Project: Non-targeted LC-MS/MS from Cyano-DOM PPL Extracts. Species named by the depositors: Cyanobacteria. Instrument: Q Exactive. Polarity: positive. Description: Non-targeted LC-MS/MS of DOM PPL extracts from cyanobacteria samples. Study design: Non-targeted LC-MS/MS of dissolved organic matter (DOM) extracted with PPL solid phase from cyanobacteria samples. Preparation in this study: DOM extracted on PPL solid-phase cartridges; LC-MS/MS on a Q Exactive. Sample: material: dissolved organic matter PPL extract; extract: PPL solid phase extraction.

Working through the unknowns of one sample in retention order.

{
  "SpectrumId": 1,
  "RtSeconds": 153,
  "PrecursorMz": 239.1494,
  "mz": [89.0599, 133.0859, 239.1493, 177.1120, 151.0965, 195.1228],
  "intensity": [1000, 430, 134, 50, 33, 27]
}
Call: Likely pentaethylene glycol, OCCOCCOCCOCCOCCO (C10H22O6, [M+H]+). Likely class: Organooxygen compounds.
Annotated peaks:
- 239.1493 precursor
- 177.1120 C8H17O4+ (loss of C2H6O2)
- 133.0859 C6H13O3+
- 89.0599 C4H9O2+
Possible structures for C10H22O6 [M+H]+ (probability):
- pentaethylene glycol, OCCOCCOCCOCCOCCO: 90%
- other: 10%

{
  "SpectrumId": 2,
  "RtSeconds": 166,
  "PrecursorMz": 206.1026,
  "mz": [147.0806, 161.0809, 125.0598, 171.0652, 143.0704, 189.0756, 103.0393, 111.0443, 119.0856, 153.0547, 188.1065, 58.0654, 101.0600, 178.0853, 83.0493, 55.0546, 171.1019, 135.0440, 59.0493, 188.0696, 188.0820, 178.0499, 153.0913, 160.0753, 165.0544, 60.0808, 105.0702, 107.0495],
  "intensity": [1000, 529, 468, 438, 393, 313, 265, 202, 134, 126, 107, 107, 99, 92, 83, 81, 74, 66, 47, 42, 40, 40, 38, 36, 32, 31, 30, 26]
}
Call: Likely formula C8H12O5 ([M+NH4]+, ion C8H16NO5+).
Annotated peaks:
- 189.0756 C8H13O5+ (loss of NH3)
- 171.0652 C8H11O4+ (loss of H2O + NH3)
- 161.0809 C7H13O4+ (loss of CH3NO)
- 153.0547 C8H9O3+ (loss of 2 H2O + NH3)
- 143.0704 C7H11O3+ (loss of CH5NO2)
- 135.0440 C8H7O2+ (loss of H9NO3)
- 125.0598 C7H9O2+ (loss of CH7NO3)
- 111.0443 C6H7O2+ (loss of C2H9NO3)
- 103.0393 C4H7O3+
- 101.0600 C5H9O2+
- 83.0493 C5H7O+
- 59.0493 C3H7O+
- 55.0546 C4H7+

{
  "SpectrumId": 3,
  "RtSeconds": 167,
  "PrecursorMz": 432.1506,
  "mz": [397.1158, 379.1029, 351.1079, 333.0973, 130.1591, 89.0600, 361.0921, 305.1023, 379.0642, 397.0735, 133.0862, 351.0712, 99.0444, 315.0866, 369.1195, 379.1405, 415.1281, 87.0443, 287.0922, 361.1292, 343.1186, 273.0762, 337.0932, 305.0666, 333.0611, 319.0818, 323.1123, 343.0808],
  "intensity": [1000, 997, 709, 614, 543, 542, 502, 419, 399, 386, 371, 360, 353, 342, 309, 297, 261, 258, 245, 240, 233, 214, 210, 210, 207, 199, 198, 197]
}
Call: Tentative composition C19H22N5O7+.
Annotated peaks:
- 415.1281 C19H19N4O7+ (loss of NH3)
- 397.1158 C19H17N4O6+ (loss of H2O + NH3)
- 379.1405 C17H21N3O7+•
- 379.1029 C19H15N4O5+ (loss of 2 H2O + NH3)
- 369.1195 C18H17N4O5+ (loss of CH5NO2)
- 361.0921 C19H13N4O4+ (loss of H9NO3)
- 351.1079 C18H15N4O4+ (loss of CH7NO3)
- 351.0712 C17H11N4O5+ (loss of C2H11NO2)
- 343.1186 C17H17N3O5+•
- 337.0932 C17H13N4O4+ (loss of C2H9NO3)
- 333.0611 C17H9N4O4+ (loss of C2H13NO3)
- 133.0862 C6H13O3+
- 99.0444 C5H7O2+
- 89.0600 C4H9O2+
- 87.0443 C4H7O2+

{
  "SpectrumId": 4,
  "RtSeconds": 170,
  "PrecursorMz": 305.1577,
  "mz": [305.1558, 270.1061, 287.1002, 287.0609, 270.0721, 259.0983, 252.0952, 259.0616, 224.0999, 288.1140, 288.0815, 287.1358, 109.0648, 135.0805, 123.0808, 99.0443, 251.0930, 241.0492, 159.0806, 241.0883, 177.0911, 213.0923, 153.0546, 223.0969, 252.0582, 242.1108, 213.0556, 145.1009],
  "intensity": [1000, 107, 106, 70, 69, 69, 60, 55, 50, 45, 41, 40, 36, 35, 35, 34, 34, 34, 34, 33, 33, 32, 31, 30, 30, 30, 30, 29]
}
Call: Ion formula C12H26NaO7+; adduct and structure open. This ion alone may not settle the call.

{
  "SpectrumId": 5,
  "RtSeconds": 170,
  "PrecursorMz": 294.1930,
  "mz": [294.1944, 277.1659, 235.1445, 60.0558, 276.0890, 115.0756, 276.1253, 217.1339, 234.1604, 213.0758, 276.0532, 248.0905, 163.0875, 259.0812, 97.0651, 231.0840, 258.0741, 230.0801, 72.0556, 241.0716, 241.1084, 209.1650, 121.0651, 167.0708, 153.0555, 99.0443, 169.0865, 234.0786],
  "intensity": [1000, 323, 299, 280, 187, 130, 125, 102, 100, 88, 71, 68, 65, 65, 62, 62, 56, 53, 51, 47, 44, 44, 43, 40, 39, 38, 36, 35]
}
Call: Precursor loses NH3 to 277.1659.

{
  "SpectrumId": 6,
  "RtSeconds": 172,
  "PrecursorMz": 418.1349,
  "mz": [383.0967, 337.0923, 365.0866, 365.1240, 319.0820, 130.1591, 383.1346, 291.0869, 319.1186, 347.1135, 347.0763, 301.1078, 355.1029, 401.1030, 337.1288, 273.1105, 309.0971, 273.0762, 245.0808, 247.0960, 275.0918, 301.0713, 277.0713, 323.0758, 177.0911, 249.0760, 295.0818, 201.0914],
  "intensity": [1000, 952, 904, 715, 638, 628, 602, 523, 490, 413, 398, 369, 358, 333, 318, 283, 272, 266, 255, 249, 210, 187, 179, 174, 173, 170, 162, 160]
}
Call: Tentative composition C17H24NO11+.
Annotated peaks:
- 383.0967 C17H19O10+ (loss of H2O + NH3)
- 365.0866 C17H17O9+ (loss of 2 H2O + NH3)
- 355.1029 C16H19O9+ (loss of CH5NO2)
- 347.0763 C17H15O8+ (loss of H9NO3)
- 337.0923 C16H17O8+ (loss of CH7NO3)
- 323.0758 C15H15O8+ (loss of C2H9NO3)
- 319.0820 C16H15O7+ (loss of CH9NO4)
- 309.0971 C15H17O7+
- 301.0713 C16H13O6+
- 295.0818 C14H15O7+
- 291.0869 C15H15O6+
- 277.0713 C14H13O6+
- 275.0918 C15H15O5+
- 273.1105 C16H17O4+
- 273.0762 C15H13O5+
- 249.0760 C13H13O5+
- 247.0960 C14H15O4+
- 245.0808 C14H13O4+
- 201.0914 C13H13O2+
- 177.0911 C11H13O2+

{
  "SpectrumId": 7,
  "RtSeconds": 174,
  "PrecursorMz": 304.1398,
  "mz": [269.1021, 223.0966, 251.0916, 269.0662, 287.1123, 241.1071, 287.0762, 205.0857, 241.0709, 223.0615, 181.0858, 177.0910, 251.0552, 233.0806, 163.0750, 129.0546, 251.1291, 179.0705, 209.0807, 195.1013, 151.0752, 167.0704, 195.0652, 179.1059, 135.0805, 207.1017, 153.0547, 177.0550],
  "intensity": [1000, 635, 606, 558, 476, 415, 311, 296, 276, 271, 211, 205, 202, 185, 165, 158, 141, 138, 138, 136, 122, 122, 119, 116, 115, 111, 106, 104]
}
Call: Likely formula C13H18O7 ([M+NH4]+, ion C13H22NO7+).
Annotated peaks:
- 287.1123 C13H19O7+ (loss of NH3)
- 269.1021 C13H17O6+ (loss of H2O + NH3)
- 251.0916 C13H15O5+ (loss of 2 H2O + NH3)
- 241.1071 C12H17O5+ (loss of CH5NO2)
- 241.0709 C11H13O6+ (loss of C2H9NO)
- 233.0806 C13H13O4+ (loss of H9NO3)
- 223.0966 C12H15O4+ (loss of CH7NO3)
- 223.0615 C11H11O5+ (loss of C2H11NO2)
- 209.0807 C11H13O4+ (loss of C2H9NO3)
- 207.1017 C12H15O3+ (loss of CH7NO4)
- 205.0857 C12H13O3+ (loss of CH9NO4)
- 195.1013 C11H15O3+
- 195.0652 C10H11O4+
- 181.0858 C10H13O3+
- 179.1059 C11H15O2+
- 179.0705 C10H11O3+
- 177.0910 C11H13O2+
- 177.0550 C10H9O3+
- 167.0704 C9H11O3+
- 163.0750 C10H11O2+
- 153.0547 C8H9O3+
- 151.0752 C9H11O2+
- 135.0805 C9H11O+
- 129.0546 C6H9O3+

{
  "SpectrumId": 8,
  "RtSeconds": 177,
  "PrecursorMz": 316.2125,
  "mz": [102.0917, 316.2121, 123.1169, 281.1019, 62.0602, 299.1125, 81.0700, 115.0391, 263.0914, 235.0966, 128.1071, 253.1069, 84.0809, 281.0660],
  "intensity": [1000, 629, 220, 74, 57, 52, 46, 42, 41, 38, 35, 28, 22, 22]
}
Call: Likely formula C16H29NO5 ([M+H]+, ion C16H30NO5+).
Annotated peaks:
- 316.2121 precursor
- 123.1169 C9H15+
- 115.0391 C5H7O3+
- 102.0917 C5H12NO+
- 81.0700 C6H9+
- 62.0602 C2H8NO+
